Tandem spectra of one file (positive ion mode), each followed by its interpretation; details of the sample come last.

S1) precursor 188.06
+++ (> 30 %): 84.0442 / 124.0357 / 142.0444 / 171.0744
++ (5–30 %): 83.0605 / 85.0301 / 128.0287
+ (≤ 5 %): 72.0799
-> Likely inorganic or metal-containing ion. A better scan would help confirm this. Confidence 0.78. RT 1.1 min.

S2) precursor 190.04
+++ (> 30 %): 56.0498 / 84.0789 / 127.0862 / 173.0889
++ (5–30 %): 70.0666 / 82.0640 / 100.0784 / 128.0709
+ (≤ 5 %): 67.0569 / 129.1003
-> Likely inorganic or metal-containing ion. A better scan would help confirm this. Confidence 0.78. RT 1.1 min.

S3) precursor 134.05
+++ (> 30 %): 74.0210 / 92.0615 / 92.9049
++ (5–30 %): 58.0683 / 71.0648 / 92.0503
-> Likely inorganic or metal-containing ion. A better scan would help confirm this. Confidence 0.78. RT 1.1 min.

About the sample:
Organism: Mus musculus
MS platform: ABI Sciex 5600 TripleTOF
Study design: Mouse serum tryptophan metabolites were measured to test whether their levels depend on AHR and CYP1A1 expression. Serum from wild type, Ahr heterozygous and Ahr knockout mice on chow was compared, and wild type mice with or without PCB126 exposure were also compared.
Material: serum
Genotype: Ahr knockout (Ahr-/-)
Treatment: none (chow diet)
Sample: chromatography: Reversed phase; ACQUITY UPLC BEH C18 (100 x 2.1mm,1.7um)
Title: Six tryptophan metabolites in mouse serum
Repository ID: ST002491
